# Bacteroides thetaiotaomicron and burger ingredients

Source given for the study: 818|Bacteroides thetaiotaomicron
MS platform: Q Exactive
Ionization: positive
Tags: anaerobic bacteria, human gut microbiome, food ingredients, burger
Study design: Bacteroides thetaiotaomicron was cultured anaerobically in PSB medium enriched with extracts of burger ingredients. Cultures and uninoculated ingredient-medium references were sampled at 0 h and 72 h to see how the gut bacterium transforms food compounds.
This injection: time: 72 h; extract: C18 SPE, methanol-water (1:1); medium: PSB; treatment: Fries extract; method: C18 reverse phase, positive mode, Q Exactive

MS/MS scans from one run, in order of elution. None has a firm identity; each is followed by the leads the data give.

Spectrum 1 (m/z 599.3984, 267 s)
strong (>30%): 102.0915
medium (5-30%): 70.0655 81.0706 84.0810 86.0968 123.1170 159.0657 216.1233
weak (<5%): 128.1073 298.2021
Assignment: Small ions: 123.1170 C9H15+, 102.0915 C5H12NO+, 86.0968 C5H12N+, 84.0810 C5H10N+, 81.0706 C6H9+, 70.0655 C4H8N+.

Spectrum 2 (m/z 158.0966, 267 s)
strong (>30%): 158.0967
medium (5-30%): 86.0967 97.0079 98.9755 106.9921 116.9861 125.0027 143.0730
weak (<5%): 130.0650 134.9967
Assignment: Composition C11H12N+; not identified further. May be an in-source fragment.

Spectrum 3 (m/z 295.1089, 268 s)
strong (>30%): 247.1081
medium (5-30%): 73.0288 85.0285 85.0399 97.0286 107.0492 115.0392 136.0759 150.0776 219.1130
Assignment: Small ions: 150.0776 C6H8N5+, 136.0759 C8H10NO+, 115.0392 C5H7O3+, 107.0492 C7H7O+, 97.0286 C5H5O2+, 85.0399 C3H5N2O+, 85.0285 C4H5O2+, 73.0288 C3H5O2+. Formula candidates: C17H15N2O3+ (87% of fragment height).

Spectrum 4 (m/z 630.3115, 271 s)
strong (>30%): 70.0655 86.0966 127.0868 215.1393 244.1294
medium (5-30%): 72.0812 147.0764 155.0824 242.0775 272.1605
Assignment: Ion formula probably C26H44N7O11+. The call may need more than this one scan.
Peak formulas, by exact mass: 70.0655 C4H8N+; 72.0812 C4H10N+; 86.0966 C5H12N+; 127.0868 C6H11N2O+; 147.0764 C5H11N2O3+; 155.0824 C7H11N2O2+; 215.1393 C10H19N2O3+; 242.0775 C9H12N3O5+; 244.1294 C10H18N3O4+; 272.1605 C12H22N3O4+

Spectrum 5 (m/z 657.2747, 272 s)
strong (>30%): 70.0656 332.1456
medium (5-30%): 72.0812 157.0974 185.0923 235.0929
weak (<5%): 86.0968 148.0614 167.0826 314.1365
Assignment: Ion formula probably C27H41N6O13+.
Peak formulas, by exact mass: 70.0656 C4H8N+; 72.0812 C4H10N+; 157.0974 C7H13N2O2+; 185.0923 C8H13N2O3+; 235.0929 C8H15N2O6+; 332.1456 C13H22N3O7+

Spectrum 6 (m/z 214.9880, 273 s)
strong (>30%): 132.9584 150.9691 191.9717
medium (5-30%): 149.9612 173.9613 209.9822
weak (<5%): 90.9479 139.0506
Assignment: Likely inorganic or metal-containing ion.

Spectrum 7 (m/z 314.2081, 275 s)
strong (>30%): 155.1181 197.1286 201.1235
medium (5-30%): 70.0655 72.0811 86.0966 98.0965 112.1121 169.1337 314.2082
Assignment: Likely formula C15H27N3O4 ([M+H]+, ion C15H28N3O4+). Class: Carboxylic acids and derivatives.
Peak formulas, by exact mass: 70.0655 C4H8N+; 72.0811 C4H10N+; 86.0966 C5H12N+; 98.0965 C6H12N+; 112.1121 C7H14N+; 155.1181 C8H15N2O+; 169.1337 C9H17N2O+; 197.1286 C10H17N2O2+; 201.1235 C9H17N2O3+; 314.2082 C15H28N3O4+ (precursor)

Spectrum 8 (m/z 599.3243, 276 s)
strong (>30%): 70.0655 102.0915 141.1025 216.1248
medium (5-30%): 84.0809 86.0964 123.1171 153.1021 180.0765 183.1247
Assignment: Small ions: 141.1025 C7H13N2O+, 123.1171 C9H15+, 102.0915 C5H12NO+, 86.0964 C5H12N+, 84.0809 C5H10N+, 70.0655 C4H8N+. Formula candidates: C23H47N6O12+ (100% of fragment height).

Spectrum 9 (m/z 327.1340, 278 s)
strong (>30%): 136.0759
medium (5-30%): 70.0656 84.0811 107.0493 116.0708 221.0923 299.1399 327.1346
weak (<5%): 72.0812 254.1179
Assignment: [M+H]+ of C18H18N2O4; probably O=C1NC(Cc2ccc(O)cc2)C(=O)NC1Cc1ccc(O)cc1 or a near isomer. Class: Carboxylic acids and derivatives.
Peak formulas, by exact mass: 70.0656 C4H8N+; 84.0811 C5H10N+; 107.0493 C7H7O+; 116.0708 C5H10NO2+; 136.0759 C8H10NO+; 221.0923 C11H13N2O3+; 254.1179 C16H16NO2+; 299.1399 C17H19N2O3+; 327.1346 C18H19N2O4+ (precursor)
Candidates for C18H18N2O4 [M+H]+, with the chance of each: O=C1NC(Cc2ccc(O)cc2)C(=O)NC1Cc1ccc(O)cc1 78%; not listed 22%

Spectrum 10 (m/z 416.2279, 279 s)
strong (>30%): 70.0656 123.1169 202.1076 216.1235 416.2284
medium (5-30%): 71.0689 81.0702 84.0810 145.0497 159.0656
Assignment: Ion formula probably C20H34NO8+.
Peak formulas, by exact mass: 70.0656 C4H8N+; 81.0702 C6H9+; 84.0810 C5H10N+; 123.1169 C9H15+; 145.0497 C6H9O4+; 159.0656 C7H11O4+; 202.1076 C9H16NO4+; 216.1235 C10H18NO4+; 416.2284 C20H34NO8+ (precursor)

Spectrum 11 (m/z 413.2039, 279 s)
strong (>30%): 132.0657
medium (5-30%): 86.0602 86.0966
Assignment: Likely formula C18H28N4O7 ([M+H]+, ion C18H29N4O7+).
Peak formulas, by exact mass: 86.0602 C4H8NO+; 86.0966 C5H12N+; 132.0657 C5H10NO3+

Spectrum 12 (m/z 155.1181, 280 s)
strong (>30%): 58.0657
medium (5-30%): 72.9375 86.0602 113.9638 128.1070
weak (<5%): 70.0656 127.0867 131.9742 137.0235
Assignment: Likely formula C8H14N2O ([M+H]+, ion C8H15N2O+).
Peak formulas, by exact mass: 58.0657 C3H8N+; 86.0602 C4H8NO+; 128.1070 C7H14NO+
Candidates for C8H14N2O [M+H]+, with the chance of each: N-(2-cyanopropan-2-yl)-2-methylpropanamide, CC(C)C(=O)NC(C)(C)C#N 9%; N-(1-cyanopropyl)butanamide, CCCC(=O)NC(C#N)CC 7%; N-(1-cyanopropyl)-2-methylpropanamide, CCC(C#N)NC(=O)C(C)C 6%; not listed 78%

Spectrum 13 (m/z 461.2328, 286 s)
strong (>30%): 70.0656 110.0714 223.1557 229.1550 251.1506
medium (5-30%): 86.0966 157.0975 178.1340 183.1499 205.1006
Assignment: Small ions: 157.0975 C7H13N2O2+, 110.0714 C5H8N3+, 86.0966 C5H12N+, 70.0656 C4H8N+. Formula candidates: C22H33N6O3S+ (100% of fragment height).

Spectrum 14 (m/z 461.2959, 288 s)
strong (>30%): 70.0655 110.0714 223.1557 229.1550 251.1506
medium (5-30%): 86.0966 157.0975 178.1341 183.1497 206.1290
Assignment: Small ions: 157.0975 C7H13N2O2+, 110.0714 C5H8N3+, 86.0966 C5H12N+, 70.0655 C4H8N+.

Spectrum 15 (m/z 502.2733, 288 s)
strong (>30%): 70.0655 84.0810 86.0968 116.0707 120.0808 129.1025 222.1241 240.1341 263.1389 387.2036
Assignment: Small ions: 129.1025 C6H13N2O+, 120.0808 C8H10N+, 116.0707 C5H10NO2+, 86.0968 C5H12N+, 84.0810 C5H10N+, 70.0655 C4H8N+. Formula candidates: C27H40N3O4S+ (94% of fragment height).

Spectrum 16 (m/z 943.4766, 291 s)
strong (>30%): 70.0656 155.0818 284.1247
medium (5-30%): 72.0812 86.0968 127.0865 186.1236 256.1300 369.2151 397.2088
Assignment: Ion formula probably C40H67N10O16+.
Peak formulas, by exact mass: 70.0656 C4H8N+; 72.0812 C4H10N+; 86.0968 C5H12N+; 127.0865 C6H11N2O+; 155.0818 C7H11N2O2+; 186.1236 C8H16N3O2+

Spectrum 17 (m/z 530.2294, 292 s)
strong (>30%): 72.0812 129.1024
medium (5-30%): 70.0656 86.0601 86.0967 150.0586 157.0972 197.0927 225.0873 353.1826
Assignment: Small ions: 157.0972 C7H13N2O2+, 129.1024 C6H13N2O+, 86.0967 C5H12N+, 86.0601 C4H8NO+, 72.0812 C4H10N+, 70.0656 C4H8N+.

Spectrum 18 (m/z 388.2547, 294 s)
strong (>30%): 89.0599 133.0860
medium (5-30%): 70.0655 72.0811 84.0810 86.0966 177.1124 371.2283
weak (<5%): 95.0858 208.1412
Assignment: Likely Octaethylene glycol, OCCOCCOCCOCCOCCOCCOCCOCCO (C16H34O9, [M+NH4]+). Class: Organooxygen compounds.
Peak formulas, by exact mass: 89.0599 C4H9O2+ (piece *CCOCCO); 95.0858 C7H11+; 133.0860 C6H13O3+ (piece *CCOCCOCCO); 177.1124 C8H17O4+ (piece *CCOCCOCCOCCO); 371.2283 C16H35O9+
Candidates for C16H34O9 [M+NH4]+, with the chance of each: Octaethylene glycol, OCCOCCOCCOCCOCCOCCOCCOCCO 89%; not listed 11%

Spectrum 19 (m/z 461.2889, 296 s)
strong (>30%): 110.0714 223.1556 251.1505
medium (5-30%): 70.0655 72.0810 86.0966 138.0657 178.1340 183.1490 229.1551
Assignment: Small ions: 138.0657 C6H8N3O+, 110.0714 C5H8N3+, 86.0966 C5H12N+, 72.0810 C4H10N+, 70.0655 C4H8N+.

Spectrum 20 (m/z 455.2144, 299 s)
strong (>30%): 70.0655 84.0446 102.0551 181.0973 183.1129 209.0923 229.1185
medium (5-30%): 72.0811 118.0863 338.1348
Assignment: Likely formula C20H30N4O8 ([M+H]+, ion C20H31N4O8+). Class: Polypeptides.
Peak formulas, by exact mass: 70.0655 C4H8N+; 72.0811 C4H10N+; 84.0446 C4H6NO+; 102.0551 C4H8NO2+; 118.0863 C5H12NO2+; 181.0973 C9H13N2O2+; 183.1129 C9H15N2O2+; 209.0923 C10H13N2O3+; 229.1185 C10H17N2O4+; 338.1348 C15H20N3O6+
Candidates for C20H32N4O9 [M+H-H2O]+, with the chance of each: CC(C)C(NC(=O)C(CCC(=O)O)NC(=O)C1CCCN1C(=O)C(N)CCC(=O)O)C(=O)O (in silico) 10%; not listed 90%

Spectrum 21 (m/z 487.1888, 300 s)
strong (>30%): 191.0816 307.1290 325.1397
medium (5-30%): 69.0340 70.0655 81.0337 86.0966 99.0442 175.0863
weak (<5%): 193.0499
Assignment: Small ions: 99.0442 C5H7O2+, 86.0966 C5H12N+, 81.0337 C5H5O+, 70.0655 C4H8N+, 69.0340 C4H5O+.

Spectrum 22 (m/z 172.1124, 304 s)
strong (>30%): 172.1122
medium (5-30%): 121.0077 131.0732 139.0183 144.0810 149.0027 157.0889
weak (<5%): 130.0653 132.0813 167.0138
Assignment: Ion formula probably C12H14N+.

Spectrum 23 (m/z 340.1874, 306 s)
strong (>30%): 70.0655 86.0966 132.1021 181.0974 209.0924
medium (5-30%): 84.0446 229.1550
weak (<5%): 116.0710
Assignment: Tentatively CCC(C)C(NC(=O)C1CCC(=O)N1)C(=O)N1CCCC1C(=O)O or a related isomer (C16H25N3O5, [M+H]+).
Peak formulas, by exact mass: 70.0655 C4H8N+; 84.0446 C4H6NO+; 86.0966 C5H12N+; 116.0710 C5H10NO2+; 132.1021 C6H14NO2+; 181.0974 C9H13N2O2+; 209.0924 C10H13N2O3+; 229.1550 C11H21N2O3+
Candidates for C16H25N3O5 [M+H]+, with the chance of each: CCC(C)C(NC(=O)C1CCC(=O)N1)C(=O)N1CCCC1C(=O)O 6%; CC(C)CC(NC(=O)C1CCCN1C(=O)C1CCC(=O)N1)C(=O)O (in silico) 3%; CCC(C)C(NC(=O)C1CCCN1C(=O)C1CCC(=O)N1)C(=O)O (in silico) 3%; not listed 88%

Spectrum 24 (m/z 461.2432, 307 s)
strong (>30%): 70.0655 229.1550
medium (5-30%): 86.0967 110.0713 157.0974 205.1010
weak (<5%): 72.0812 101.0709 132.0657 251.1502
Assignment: Ion formula probably C20H37N4O6S+. The call may need more than this one scan.
Peak formulas, by exact mass: 70.0655 C4H8N+; 72.0812 C4H10N+; 86.0967 C5H12N+; 101.0709 C4H9N2O+; 110.0713 C5H8N3+; 157.0974 C7H13N2O2+; 229.1550 C11H21N2O3+

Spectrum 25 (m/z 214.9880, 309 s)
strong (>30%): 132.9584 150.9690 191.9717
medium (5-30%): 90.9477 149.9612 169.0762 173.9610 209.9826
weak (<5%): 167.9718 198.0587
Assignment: Likely inorganic or metal-containing ion.

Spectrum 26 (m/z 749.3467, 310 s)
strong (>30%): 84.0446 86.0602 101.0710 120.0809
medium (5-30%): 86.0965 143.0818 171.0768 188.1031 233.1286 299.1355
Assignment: Ion formula probably C33H49N8O12+.
Peak formulas, by exact mass: 84.0446 C4H6NO+; 86.0602 C4H8NO+; 86.0965 C5H12N+; 101.0710 C4H9N2O+; 120.0809 C8H10N+; 143.0818 C6H11N2O2+; 171.0768 C7H11N2O3+; 188.1031 C7H14N3O3+; 233.1286 C13H17N2O2+

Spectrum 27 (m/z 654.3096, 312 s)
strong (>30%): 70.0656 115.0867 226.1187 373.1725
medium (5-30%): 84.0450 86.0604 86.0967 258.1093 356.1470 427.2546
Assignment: Small ions: 115.0867 C5H11N2O+, 86.0967 C5H12N+, 86.0604 C4H8NO+, 84.0450 C4H6NO+, 70.0656 C4H8N+.

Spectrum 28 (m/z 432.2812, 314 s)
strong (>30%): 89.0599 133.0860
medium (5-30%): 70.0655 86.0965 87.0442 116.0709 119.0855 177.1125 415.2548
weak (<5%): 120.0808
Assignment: Likely Nonaethylene glycol, OCCOCCOCCOCCOCCOCCOCCOCCOCCO (C18H38O10, [M+NH4]+). Class: Organooxygen compounds.
Peak formulas, by exact mass: 87.0442 C4H7O2+; 89.0599 C4H9O2+ (piece *CCOCCO); 119.0855 C9H11+; 133.0860 C6H13O3+ (piece *CCOCCOCCO); 177.1125 C8H17O4+ (piece *CCOCCOCCOCCO); 415.2548 C18H39O10+
Candidates for C18H38O10 [M+NH4]+, with the chance of each: Nonaethylene glycol, OCCOCCOCCOCCOCCOCCOCCOCCOCCO 85%; not listed 15%

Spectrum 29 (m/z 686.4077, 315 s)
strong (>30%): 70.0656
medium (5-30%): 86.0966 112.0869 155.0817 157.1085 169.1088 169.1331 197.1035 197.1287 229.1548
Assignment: Small ions: 157.1085 C6H13N4O+, 155.0817 C7H11N2O2+, 112.0869 C5H10N3+, 86.0966 C5H12N+, 70.0656 C4H8N+.

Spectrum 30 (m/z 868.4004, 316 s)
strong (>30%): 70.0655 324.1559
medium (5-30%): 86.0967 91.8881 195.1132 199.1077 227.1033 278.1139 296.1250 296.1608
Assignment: Likely formula C37H57N9O15 ([M+H]+, ion C37H58N9O15+). Class: Polypeptides.
Peak formulas, by exact mass: 70.0655 C4H8N+; 86.0967 C5H12N+; 195.1132 C10H15N2O2+; 199.1077 C9H15N2O3+; 278.1139 C13H16N3O4+

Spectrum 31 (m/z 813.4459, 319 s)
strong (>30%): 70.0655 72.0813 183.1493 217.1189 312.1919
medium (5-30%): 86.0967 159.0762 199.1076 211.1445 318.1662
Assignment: Small ions: 159.0762 C6H11N2O3+, 86.0967 C5H12N+, 72.0813 C4H10N+, 70.0655 C4H8N+.

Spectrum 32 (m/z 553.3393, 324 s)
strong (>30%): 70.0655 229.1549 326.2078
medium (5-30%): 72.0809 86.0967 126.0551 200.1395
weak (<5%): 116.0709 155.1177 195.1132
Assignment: Small ions: 126.0551 C6H8NO2+, 86.0967 C5H12N+, 72.0809 C4H10N+, 70.0655 C4H8N+. Formula candidates: C31H45N4O5+ (100% of fragment height).

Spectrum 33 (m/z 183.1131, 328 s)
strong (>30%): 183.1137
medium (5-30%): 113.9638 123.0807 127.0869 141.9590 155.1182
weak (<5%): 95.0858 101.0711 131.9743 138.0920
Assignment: Ion formula probably C9H15N2O2+. This scan alone may not settle the call.
Peak formulas, by exact mass: 95.0858 C7H11+; 101.0711 C4H9N2O+; 123.0807 C8H11O+; 127.0869 C6H11N2O+; 138.0920 C8H12NO+; 155.1182 C8H15N2O+; 183.1137 C9H15N2O2+ (precursor)

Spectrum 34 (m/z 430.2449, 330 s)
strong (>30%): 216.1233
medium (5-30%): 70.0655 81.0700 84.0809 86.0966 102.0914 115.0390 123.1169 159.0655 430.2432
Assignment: Ion formula probably C21H36NO8+.
Peak formulas, by exact mass: 70.0655 C4H8N+; 81.0700 C6H9+; 84.0809 C5H10N+; 86.0966 C5H12N+; 102.0914 C5H12NO+; 115.0390 C5H7O3+; 123.1169 C9H15+; 159.0655 C7H11O4+; 216.1233 C10H18NO4+; 430.2432 C21H36NO8+ (precursor)
Candidates for C21H35NO8 [M+H]+, with the chance of each: CC1(C)CC(OC(=O)CCCC(=O)O)CC(C)(C)N1CCOC(=O)CCCC(=O)O (in silico) 14%; not listed 86%
